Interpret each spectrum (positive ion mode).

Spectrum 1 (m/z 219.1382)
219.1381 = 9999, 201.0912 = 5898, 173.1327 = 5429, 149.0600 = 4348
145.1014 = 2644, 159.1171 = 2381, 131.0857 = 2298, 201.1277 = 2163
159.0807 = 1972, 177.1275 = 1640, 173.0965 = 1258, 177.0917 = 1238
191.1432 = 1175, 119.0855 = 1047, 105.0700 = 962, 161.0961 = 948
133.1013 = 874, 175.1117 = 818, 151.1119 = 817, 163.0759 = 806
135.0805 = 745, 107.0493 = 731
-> The ion is C14H19O2+. Eluted at 463 s.
Peak formulas, by exact mass: 105.0700 C8H9+ (C6H10O2 lost); 107.0493 C7H7O+ (C7H12O lost); 119.0855 C9H11+ (C5H8O2 lost); 131.0857 C10H11+ (C4H8O2 lost); 135.0805 C9H11O+ (C5H8O lost); 149.0600 C9H9O2+ (C5H10 lost); 151.1119 C10H15O+ (C4H4O lost); 159.0807 C11H11O+ (C3H8O lost); 159.1171 C12H15+ (C2H4O2 lost); 161.0961 C11H13O+ (C3H6O lost); 163.0759 C10H11O2+ (C4H8 lost); 173.0965 C12H13O+ (C2H6O lost); 173.1327 C13H17+ (CH2O2 lost); 175.1117 C12H15O+ (C2H4O lost); 177.0917 C11H13O2+ (C3H6 lost); 177.1275 C12H17O+ (C2H2O lost); 191.1432 C13H19O+ (CO lost); 201.1277 C14H17O+ (H2O lost); 219.1381 C14H19O2+ (precursor)

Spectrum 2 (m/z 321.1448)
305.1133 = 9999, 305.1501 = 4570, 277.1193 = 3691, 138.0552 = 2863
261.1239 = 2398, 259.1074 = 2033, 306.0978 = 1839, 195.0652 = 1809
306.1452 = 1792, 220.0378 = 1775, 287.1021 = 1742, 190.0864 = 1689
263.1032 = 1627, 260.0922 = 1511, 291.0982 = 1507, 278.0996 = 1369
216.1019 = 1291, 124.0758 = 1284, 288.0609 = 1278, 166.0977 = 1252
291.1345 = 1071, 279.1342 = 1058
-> The ion is C16H21N2O5+. A better scan would help confirm this. Eluted at 133 s.
Peak formulas, by exact mass: 124.0758 C7H10NO+ (C9H11NO4 lost); 138.0552 C7H8NO2+ (C9H13NO3 lost); 190.0864 C11H12NO2+ (C5H9NO3 lost); 195.0652 C10H11O4+ (C6H10N2O lost); 216.1019 C13H14NO2+ (C3H7NO3 lost); 220.0378 C11H8O5+•; 259.1074 C14H15N2O3+ (C2H6O2 lost); 260.0922 C14H14NO4+ (C2H7NO lost); 261.1239 C14H17N2O3+ (C2H4O2 lost); 263.1032 C13H15N2O4+ (C3H6O lost); 277.1193 C14H17N2O4+ (C2H4O lost); 279.1342 C14H19N2O4+ (C2H2O lost); 287.1021 C15H15N2O4+ (CH6O lost); 291.0982 C14H15N2O5+ (C2H6 lost); 291.1345 C15H19N2O4+ (CH2O lost); 305.1133 C15H17N2O5+ (CH4 lost)

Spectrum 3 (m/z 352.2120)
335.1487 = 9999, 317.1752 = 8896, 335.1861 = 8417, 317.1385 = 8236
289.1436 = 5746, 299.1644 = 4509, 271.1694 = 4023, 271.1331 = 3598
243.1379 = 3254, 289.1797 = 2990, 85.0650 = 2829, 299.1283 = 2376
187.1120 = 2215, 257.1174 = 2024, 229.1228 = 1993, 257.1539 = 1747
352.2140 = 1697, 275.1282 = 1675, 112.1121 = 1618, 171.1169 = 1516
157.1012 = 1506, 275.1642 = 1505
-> Ion C19H30NO5+, likely [M+NH4]+ of C19H26O5; structure open. Eluted at 418 s.
Peak formulas, by exact mass: 85.0650 C5H9O+; 157.1012 C12H13+ (C7H17NO5 lost); 171.1169 C13H15+ (C6H15NO5 lost); 187.1120 C13H15O+ (C6H15NO4 lost); 243.1379 C16H19O2+ (C3H11NO3 lost); 257.1174 C16H17O3+ (C3H13NO2 lost); 257.1539 C17H21O2+ (C2H9NO3 lost); 271.1331 C17H19O3+ (C2H11NO2 lost); 271.1694 C18H23O2+ (CH7NO3 lost); 275.1282 C16H19O4+ (C3H11NO lost); 275.1642 C17H23O3+ (C2H7NO2 lost); 289.1436 C17H21O4+ (C2H9NO lost); 289.1797 C18H25O3+ (CH5NO2 lost); 299.1644 C19H23O3+ (2 H2O + NH3 lost); 317.1752 C19H25O4+ (H2O + NH3 lost); 335.1861 C19H27O5+ (NH3 lost); 352.2140 C19H30NO5+ (precursor)

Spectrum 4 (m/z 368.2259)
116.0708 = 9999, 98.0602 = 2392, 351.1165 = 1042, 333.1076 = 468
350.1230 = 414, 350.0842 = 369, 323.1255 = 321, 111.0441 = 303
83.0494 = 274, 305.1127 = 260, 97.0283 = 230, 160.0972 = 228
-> Small ions: 116.0708 C5H10NO2+, 98.0602 C5H8NO+. Formula candidates: C20H34NO3S+ (60% of fragment height). Eluted at 70 s.

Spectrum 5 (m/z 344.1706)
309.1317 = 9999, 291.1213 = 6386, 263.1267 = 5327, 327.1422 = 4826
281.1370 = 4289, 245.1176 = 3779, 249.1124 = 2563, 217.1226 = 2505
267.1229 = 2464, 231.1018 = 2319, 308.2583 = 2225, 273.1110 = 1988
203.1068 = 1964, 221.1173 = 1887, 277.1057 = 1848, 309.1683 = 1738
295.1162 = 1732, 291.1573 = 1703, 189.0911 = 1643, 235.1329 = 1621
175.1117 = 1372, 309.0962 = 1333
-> The ion is C16H26NO7+. A better scan would help confirm this. Eluted at 304 s.

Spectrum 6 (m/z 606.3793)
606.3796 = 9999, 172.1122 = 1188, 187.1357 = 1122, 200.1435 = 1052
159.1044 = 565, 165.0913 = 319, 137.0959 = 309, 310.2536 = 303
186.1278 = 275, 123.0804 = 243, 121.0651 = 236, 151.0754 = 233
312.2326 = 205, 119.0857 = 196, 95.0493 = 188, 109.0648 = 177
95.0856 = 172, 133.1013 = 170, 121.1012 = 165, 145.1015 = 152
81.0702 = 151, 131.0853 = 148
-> Formula candidates: C37H52NO6+ (100% of fragment height). Assuming C37H52NO6+: fragments: 312.2326 C21H30NO+, 310.2536 C22H32N+, 200.1435 C14H18N+, 186.1278 C13H16N+, 172.1122 C12H14N+, 165.0913 C10H13O2+, 151.0754 C9H11O2+, 137.0959 C9H13O+, 131.0853 C10H11+, 123.0804 C8H11O+, 121.0651 C8H9O+, 119.0857 C9H11+, 109.0648 C7H9O+, 95.0856 C7H11+, 95.0493 C6H7O+, 81.0702 C6H9+. Eluted at 467 s.

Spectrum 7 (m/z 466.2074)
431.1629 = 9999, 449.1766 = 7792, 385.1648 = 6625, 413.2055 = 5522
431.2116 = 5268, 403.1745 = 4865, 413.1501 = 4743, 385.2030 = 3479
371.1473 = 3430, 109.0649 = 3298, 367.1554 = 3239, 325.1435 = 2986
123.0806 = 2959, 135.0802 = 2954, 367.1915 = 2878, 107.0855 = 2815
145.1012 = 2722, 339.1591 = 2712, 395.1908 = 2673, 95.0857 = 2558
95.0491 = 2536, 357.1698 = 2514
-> The ion is C23H32NO9+. Eluted at 360 s.
Peak formulas, by exact mass: 95.0491 C6H7O+; 95.0857 C7H11+; 107.0855 C8H11+; 109.0649 C7H9O+; 123.0806 C8H11O+; 135.0802 C9H11O+; 325.1435 C20H21O4+ (C3H11NO5 lost); 339.1591 C21H23O4+ (C2H9NO5 lost); 357.1698 C21H25O5+ (C2H7NO4 lost); 367.1554 C22H23O5+ (CH9NO4 lost); 385.1648 C22H25O6+ (CH7NO3 lost); 403.1745 C22H27O7+ (CH5NO2 lost); 413.2055 C20H31NO8+•

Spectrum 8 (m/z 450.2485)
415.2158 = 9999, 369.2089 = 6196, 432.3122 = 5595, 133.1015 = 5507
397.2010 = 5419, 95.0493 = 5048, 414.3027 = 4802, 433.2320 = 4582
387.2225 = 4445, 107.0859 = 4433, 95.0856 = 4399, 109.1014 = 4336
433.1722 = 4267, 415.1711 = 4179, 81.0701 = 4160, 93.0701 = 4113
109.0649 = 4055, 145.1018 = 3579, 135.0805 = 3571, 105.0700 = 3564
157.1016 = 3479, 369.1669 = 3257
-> Best ion formula, uncertain: C24H36NO7+. Another ion of the same compound would help confirm this. Eluted at 478 s.
Peak formulas, by exact mass: 81.0701 C6H9+; 93.0701 C7H9+; 95.0493 C6H7O+; 95.0856 C7H11+; 105.0700 C8H9+; 107.0859 C8H11+; 109.0649 C7H9O+; 109.1014 C8H13+; 135.0805 C9H11O+; 157.1016 C12H13+; 397.2010 C24H29O5+ (2 H2O + NH3 lost)

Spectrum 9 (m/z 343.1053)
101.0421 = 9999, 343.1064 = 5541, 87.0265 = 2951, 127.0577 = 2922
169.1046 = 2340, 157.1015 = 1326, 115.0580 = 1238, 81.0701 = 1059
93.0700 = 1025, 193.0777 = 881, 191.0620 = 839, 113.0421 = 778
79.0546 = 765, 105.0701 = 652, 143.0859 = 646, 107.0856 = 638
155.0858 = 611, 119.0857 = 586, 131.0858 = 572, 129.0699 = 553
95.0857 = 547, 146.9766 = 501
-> Small ions: 157.1015 C12H13+, 155.0858 C12H11+, 143.0859 C11H11+, 131.0858 C10H11+, 129.0699 C10H9+, 119.0857 C9H11+, 107.0856 C8H11+, 105.0701 C8H9+, 95.0857 C7H11+, 93.0700 C7H9+, 81.0701 C6H9+, 79.0546 C6H7+. Formula candidates: C12H23O9S+ (92% of fragment height). Eluted at 473 s.

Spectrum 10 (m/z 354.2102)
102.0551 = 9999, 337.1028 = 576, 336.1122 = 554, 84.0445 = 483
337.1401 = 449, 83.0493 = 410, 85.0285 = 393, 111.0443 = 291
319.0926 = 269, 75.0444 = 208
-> Small ions: 102.0551 C4H8NO2+. Formula candidates: C19H32NO3S+ (63% of fragment height). Eluted at 65 s.

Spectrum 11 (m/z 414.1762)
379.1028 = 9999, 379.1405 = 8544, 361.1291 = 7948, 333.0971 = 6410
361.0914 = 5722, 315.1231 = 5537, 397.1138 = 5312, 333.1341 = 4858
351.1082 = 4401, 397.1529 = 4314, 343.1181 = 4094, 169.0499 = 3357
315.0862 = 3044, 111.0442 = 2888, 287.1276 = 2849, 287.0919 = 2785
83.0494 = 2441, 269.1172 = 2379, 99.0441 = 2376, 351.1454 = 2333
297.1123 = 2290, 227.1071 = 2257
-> Ion C19H28NO9+, likely [M+NH4]+ of C19H24O9; structure open. Eluted at 179 s.
Peak formulas, by exact mass: 83.0494 C5H7O+; 99.0441 C5H7O2+; 111.0442 C6H7O2+; 169.0499 C8H9O4+; 227.1071 C15H15O2+ (C4H13NO7 lost); 269.1172 C17H17O3+ (C2H11NO6 lost); 287.0919 C16H15O5+ (C3H13NO4 lost); 287.1276 C17H19O4+ (C2H9NO5 lost); 297.1123 C18H17O4+ (CH11NO5 lost); 315.0862 C17H15O6+ (C2H13NO3 lost); 315.1231 C18H19O5+ (CH9NO4 lost); 333.0971 C17H17O7+ (C2H11NO2 lost); 333.1341 C18H21O6+ (CH7NO3 lost); 343.1181 C19H19O6+ (H9NO3 lost); 351.1082 C17H19O8+ (C2H9NO lost); 351.1454 C18H23O7+ (CH5NO2 lost); 361.1291 C19H21O7+ (2 H2O + NH3 lost); 379.1405 C19H23O8+ (H2O + NH3 lost)

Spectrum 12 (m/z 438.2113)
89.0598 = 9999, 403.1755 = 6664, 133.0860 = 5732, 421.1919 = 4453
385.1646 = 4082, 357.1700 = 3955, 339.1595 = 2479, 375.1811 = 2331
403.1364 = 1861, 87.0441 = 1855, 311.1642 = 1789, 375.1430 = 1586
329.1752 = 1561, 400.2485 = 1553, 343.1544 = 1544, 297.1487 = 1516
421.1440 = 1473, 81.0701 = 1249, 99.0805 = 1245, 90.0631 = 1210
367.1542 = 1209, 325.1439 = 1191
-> Ion C22H32NO8+, likely [M+NH4]+ of C22H28O8; structure open. Eluted at 351 s.
Peak formulas, by exact mass: 81.0701 C6H9+; 87.0441 C4H7O2+; 89.0598 C4H9O2+; 99.0805 C6H11O+; 297.1487 C19H21O3+ (C3H11NO5 lost); 311.1642 C20H23O3+ (C2H9NO5 lost); 325.1439 C20H21O4+ (C2H11NO4 lost); 329.1752 C20H25O4+ (C2H7NO4 lost); 339.1595 C21H23O4+ (CH9NO4 lost); 343.1544 C20H23O5+ (C2H9NO3 lost); 357.1700 C21H25O5+ (CH7NO3 lost); 367.1542 C22H23O5+ (H9NO3 lost); 375.1430 C20H23O7+ (C2H9NO lost); 375.1811 C21H27O6+ (CH5NO2 lost); 385.1646 C22H25O6+ (2 H2O + NH3 lost); 403.1755 C22H27O7+ (H2O + NH3 lost)

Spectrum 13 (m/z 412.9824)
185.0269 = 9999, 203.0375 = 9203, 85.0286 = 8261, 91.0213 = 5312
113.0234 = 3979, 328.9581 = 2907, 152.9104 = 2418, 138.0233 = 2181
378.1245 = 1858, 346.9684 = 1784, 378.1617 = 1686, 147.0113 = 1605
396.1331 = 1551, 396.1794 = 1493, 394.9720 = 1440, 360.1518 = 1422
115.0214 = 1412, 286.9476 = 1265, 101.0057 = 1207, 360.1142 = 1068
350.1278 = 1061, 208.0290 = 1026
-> Reads as metal adduct ion. Eluted at 256 s.

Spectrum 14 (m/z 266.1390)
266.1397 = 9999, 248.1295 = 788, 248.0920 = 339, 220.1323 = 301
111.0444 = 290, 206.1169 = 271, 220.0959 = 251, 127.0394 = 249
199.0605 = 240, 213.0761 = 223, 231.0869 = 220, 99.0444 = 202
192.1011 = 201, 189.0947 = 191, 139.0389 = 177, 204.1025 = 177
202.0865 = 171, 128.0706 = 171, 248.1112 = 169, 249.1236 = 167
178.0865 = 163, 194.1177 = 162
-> The ion is C14H20NO4+. Eluted at 66 s.
Peak formulas, by exact mass: 99.0444 C5H7O2+ (C9H13NO2 lost); 111.0444 C6H7O2+ (C8H13NO2 lost); 127.0394 C6H7O3+ (C8H13NO lost); 128.0706 C6H10NO2+ (C8H10O2 lost); 139.0389 C7H7O3+ (C7H13NO lost); 178.0865 C10H12NO2+ (C4H8O2 lost); 194.1177 C11H16NO2+ (C3H4O2 lost); 202.0865 C12H12NO2+ (C2H8O2 lost); 204.1025 C12H14NO2+ (C2H6O2 lost); 206.1169 C12H16NO2+ (C2H4O2 lost); 266.1397 C14H20NO4+ (precursor)

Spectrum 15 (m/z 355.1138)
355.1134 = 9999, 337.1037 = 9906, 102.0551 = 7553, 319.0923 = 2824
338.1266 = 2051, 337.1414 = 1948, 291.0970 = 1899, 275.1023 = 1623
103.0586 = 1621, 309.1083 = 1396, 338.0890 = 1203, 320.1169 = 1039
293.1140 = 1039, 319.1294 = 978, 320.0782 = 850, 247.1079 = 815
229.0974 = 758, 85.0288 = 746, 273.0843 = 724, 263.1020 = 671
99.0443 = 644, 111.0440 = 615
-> Ion C15H19N2O8+, likely [M+H]+ of C15H18N2O8; structure open. Eluted at 64 s.
Peak formulas, by exact mass: 85.0288 C4H5O2+; 99.0443 C5H7O2+; 102.0551 C4H8NO2+; 111.0440 C6H7O2+; 229.0974 C13H13N2O2+ (C2H6O6 lost); 247.1079 C13H15N2O3+ (C2H4O5 lost); 263.1020 C13H15N2O4+ (C2H4O4 lost); 275.1023 C14H15N2O4+ (CH4O4 lost); 291.0970 C14H15N2O5+ (CH2O2 + H2O lost); 293.1140 C14H17N2O5+ (CH2O3 lost); 309.1083 C14H17N2O6+ (CH2O2 lost); 319.0923 C15H15N2O6+ (2 H2O lost); 337.1037 C15H17N2O7+ (H2O lost); 355.1134 C15H19N2O8+ (precursor)

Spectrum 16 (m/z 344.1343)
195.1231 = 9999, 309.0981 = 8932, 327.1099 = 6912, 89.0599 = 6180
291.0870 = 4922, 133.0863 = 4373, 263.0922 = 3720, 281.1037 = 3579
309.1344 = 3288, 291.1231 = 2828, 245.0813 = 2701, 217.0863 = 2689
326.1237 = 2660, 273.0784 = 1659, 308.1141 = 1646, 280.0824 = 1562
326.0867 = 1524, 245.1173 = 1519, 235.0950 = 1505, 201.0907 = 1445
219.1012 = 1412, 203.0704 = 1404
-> The ion is C15H22NO8+. Eluted at 130 s.
Peak formulas, by exact mass: 89.0599 C4H9O2+; 201.0907 C13H13O2+ (C2H9NO6 lost); 203.0704 C12H11O3+ (C3H11NO5 lost); 217.0863 C13H13O3+ (C2H9NO5 lost); 219.1012 C13H15O3+ (C2H7NO5 lost); 245.0813 C14H13O4+ (CH9NO4 lost); 263.0922 C14H15O5+ (CH7NO3 lost); 280.0824 C13H14NO6+ (C2H8O2 lost); 291.0870 C15H15O6+ (2 H2O + NH3 lost); 308.1141 C15H18NO6+ (2 H2O lost); 309.0981 C15H17O7+ (H2O + NH3 lost); 326.1237 C15H20NO7+ (H2O lost)

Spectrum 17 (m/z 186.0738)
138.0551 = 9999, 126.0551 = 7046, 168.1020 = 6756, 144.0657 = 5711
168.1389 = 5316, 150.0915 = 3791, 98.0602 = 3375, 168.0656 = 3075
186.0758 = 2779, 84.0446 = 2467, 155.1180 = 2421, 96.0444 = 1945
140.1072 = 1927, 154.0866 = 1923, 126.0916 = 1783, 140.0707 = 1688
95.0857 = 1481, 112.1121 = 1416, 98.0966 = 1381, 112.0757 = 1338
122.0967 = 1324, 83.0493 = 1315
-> Small ions: 144.0657 C6H10NO3+. Eluted at 39 s.

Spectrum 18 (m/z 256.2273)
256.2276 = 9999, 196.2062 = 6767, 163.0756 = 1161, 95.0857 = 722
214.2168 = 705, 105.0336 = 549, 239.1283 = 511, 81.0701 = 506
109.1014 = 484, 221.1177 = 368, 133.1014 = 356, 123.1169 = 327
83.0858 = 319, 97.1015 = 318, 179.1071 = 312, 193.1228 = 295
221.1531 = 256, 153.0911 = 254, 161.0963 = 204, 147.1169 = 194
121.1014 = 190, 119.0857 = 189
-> Best ion formula, uncertain: C15H30NO2+. Eluted at 436 s.
Peak formulas, by exact mass: 81.0701 C6H9+ (C9H21NO2 lost); 83.0858 C6H11+ (C9H19NO2 lost); 95.0857 C7H11+ (C8H19NO2 lost); 97.1015 C7H13+ (C8H17NO2 lost); 109.1014 C8H13+ (C7H17NO2 lost); 123.1169 C9H15+ (C6H15NO2 lost); 196.2062 C13H26N+ (C2H4O2 lost); 214.2168 C13H28NO+ (C2H2O lost); 256.2276 C15H30NO2+ (precursor)

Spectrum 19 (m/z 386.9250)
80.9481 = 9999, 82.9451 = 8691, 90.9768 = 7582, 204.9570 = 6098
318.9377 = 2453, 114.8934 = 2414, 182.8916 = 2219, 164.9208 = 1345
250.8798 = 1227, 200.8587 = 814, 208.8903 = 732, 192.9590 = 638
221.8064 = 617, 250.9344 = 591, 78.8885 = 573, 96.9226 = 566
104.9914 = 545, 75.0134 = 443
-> Reads as inorganic or metal-containing ion. Eluted at 38 s.

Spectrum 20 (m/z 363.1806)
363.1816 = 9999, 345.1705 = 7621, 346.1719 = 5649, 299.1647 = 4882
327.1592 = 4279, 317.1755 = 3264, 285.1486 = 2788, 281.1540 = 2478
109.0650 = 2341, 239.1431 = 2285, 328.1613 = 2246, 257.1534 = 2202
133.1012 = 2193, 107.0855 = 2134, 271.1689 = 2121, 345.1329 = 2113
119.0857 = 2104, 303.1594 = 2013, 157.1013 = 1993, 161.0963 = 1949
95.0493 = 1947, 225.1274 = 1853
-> Ion C20H27O6+, likely [M+H]+ of C20H26O6; structure open. Eluted at 400 s.
Peak formulas, by exact mass: 95.0493 C6H7O+; 107.0855 C8H11+; 109.0650 C7H9O+; 119.0857 C9H11+; 157.1013 C12H13+; 161.0963 C11H13O+; 225.1274 C16H17O+ (C4H10O5 lost); 239.1431 C17H19O+ (C3H8O5 lost); 257.1534 C17H21O2+ (C3H6O4 lost); 271.1689 C18H23O2+ (C2H4O4 lost); 281.1540 C19H21O2+ (CH6O4 lost); 285.1486 C18H21O3+ (C2H6O3 lost); 299.1647 C19H23O3+ (CH2O2 + H2O lost); 303.1594 C18H23O4+ (C2H4O2 lost); 317.1755 C19H25O4+ (CH2O2 lost); 327.1592 C20H23O4+ (2 H2O lost); 345.1705 C20H25O5+ (H2O lost); 363.1816 C20H27O6+ (precursor)

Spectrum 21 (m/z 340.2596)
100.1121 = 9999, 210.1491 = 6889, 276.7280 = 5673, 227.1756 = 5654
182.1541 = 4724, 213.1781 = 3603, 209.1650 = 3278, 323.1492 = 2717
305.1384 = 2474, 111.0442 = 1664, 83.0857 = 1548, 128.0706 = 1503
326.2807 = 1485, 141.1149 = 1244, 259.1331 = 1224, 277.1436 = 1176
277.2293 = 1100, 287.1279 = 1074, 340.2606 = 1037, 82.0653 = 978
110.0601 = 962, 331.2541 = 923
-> Best ion formula, uncertain: C18H34N3O3+. Eluted at 314 s.
Peak formulas, by exact mass: 82.0653 C5H8N+; 83.0857 C6H11+; 100.1121 C6H14N+; 110.0601 C6H8NO+; 111.0442 C6H7O2+; 128.0706 C6H10NO2+; 182.1541 C11H20NO+ (C7H14N2O2 lost); 209.1650 C12H21N2O+ (C6H13NO2 lost); 210.1491 C12H20NO2+ (C6H14N2O lost); 227.1756 C12H23N2O2+ (C6H11NO lost); 340.2606 C18H34N3O3+ (precursor)

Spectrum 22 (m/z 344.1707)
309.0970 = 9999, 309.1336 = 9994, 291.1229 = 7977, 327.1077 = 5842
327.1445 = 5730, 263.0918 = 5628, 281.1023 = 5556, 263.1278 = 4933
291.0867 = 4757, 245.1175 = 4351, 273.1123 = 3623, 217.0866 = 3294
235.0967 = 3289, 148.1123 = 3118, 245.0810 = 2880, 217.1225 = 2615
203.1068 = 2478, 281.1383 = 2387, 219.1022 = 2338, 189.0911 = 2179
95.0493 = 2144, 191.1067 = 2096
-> The ion is C16H26NO7+. Eluted at 222 s.
Peak formulas, by exact mass: 95.0493 C6H7O+; 189.0911 C12H13O2+ (C4H13NO5 lost); 191.1067 C12H15O2+ (C4H11NO5 lost); 203.1068 C13H15O2+ (C3H11NO5 lost); 217.0866 C13H13O3+ (C3H13NO4 lost); 217.1225 C14H17O2+ (C2H9NO5 lost); 219.1022 C13H15O3+ (C3H11NO4 lost); 235.0967 C13H15O4+ (C3H11NO3 lost); 245.0810 C14H13O4+ (C2H13NO3 lost); 245.1175 C15H17O3+ (CH9NO4 lost); 263.0918 C14H15O5+ (C2H11NO2 lost); 263.1278 C15H19O4+ (CH7NO3 lost); 273.1123 C16H17O4+ (H9NO3 lost); 281.1023 C14H17O6+ (C2H9NO lost); 281.1383 C15H21O5+ (CH5NO2 lost); 291.1229 C16H19O5+ (2 H2O + NH3 lost); 309.1336 C16H21O6+ (H2O + NH3 lost); 327.1445 C16H23O7+ (NH3 lost)

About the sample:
Source given for the study: Ocean Environmental Samples
Mass spectrometer: Q Exactive
Method: Q Exactive
Study: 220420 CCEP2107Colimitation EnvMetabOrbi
